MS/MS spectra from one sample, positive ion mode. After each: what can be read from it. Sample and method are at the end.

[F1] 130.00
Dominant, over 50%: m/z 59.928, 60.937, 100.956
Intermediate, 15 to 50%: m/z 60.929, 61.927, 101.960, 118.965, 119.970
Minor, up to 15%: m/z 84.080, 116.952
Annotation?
Likely inorganic or metal-containing ion. Eluted at 17.6 min.

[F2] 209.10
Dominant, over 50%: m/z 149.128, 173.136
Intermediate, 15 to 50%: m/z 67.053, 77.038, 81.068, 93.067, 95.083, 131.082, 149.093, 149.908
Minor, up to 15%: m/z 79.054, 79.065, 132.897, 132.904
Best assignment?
Likely inorganic or metal-containing ion. This scan alone may not settle the call. Eluted at 17.7 min.

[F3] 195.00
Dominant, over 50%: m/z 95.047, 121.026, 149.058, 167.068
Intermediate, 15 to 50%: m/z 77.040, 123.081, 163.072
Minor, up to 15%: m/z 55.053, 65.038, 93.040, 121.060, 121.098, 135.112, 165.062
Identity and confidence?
Unknown. Eluted at 17.3 min.

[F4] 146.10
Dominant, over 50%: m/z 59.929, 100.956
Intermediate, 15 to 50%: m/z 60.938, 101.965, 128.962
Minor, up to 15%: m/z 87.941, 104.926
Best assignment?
Likely inorganic or metal-containing ion. Eluted at 17.6 min.

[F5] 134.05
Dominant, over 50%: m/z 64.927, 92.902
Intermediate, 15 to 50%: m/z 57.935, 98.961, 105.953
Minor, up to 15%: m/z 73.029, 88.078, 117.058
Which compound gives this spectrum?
Likely inorganic or metal-containing ion. Eluted at 17.4 min.

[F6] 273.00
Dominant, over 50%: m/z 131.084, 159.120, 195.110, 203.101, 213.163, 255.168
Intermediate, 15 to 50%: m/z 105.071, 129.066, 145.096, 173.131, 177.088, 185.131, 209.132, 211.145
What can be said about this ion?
Likely inorganic or metal-containing ion. This scan alone may not settle the call. Eluted at 17.2 min.

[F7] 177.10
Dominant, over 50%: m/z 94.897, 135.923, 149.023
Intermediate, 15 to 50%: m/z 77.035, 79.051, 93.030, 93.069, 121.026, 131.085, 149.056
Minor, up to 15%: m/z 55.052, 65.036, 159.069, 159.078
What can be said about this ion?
Not annotated. Eluted at 17.2 min.

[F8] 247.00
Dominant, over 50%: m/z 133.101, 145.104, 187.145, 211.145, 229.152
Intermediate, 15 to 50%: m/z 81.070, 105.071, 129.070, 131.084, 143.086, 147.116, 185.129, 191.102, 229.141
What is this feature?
Likely inorganic or metal-containing ion. This scan alone may not settle the call. Eluted at 17.2 min.

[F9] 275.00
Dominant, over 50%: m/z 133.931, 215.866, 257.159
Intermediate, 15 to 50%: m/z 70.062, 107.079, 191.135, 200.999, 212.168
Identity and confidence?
Likely inorganic or metal-containing ion. This scan alone may not settle the call. Eluted at 17.7 min.

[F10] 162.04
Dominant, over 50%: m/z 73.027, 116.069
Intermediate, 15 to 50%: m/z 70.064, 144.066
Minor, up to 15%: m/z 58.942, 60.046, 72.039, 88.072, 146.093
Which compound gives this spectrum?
No annotation. Eluted at 17.3 min.

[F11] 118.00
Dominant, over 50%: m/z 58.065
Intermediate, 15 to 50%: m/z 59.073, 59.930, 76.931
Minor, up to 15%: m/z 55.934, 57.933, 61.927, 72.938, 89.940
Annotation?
Likely inorganic or metal-containing ion. This scan alone may not settle the call. Eluted at 17.5 min.

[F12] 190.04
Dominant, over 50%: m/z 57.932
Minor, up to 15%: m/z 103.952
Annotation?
Likely inorganic or metal-containing ion. This scan alone may not settle the call. Eluted at 17.4 min.

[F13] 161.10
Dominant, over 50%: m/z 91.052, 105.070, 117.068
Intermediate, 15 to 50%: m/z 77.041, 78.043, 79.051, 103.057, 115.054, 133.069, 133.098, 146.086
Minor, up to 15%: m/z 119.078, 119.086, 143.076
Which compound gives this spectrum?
Unassigned. Eluted at 17.2 min.

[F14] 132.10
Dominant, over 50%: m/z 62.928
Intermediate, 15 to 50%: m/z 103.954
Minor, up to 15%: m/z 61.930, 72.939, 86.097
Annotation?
Low-mass fragments fit 86.097 C5H12N+. Eluted at 17.5 min.

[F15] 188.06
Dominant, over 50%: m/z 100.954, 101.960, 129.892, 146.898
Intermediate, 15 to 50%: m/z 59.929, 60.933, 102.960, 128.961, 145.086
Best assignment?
Likely inorganic or metal-containing ion. Eluted at 17.5 min.

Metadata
Organism or sample type: Mus musculus
Mass spectrometer: ABI Sciex 5600 TripleTOF
Preparation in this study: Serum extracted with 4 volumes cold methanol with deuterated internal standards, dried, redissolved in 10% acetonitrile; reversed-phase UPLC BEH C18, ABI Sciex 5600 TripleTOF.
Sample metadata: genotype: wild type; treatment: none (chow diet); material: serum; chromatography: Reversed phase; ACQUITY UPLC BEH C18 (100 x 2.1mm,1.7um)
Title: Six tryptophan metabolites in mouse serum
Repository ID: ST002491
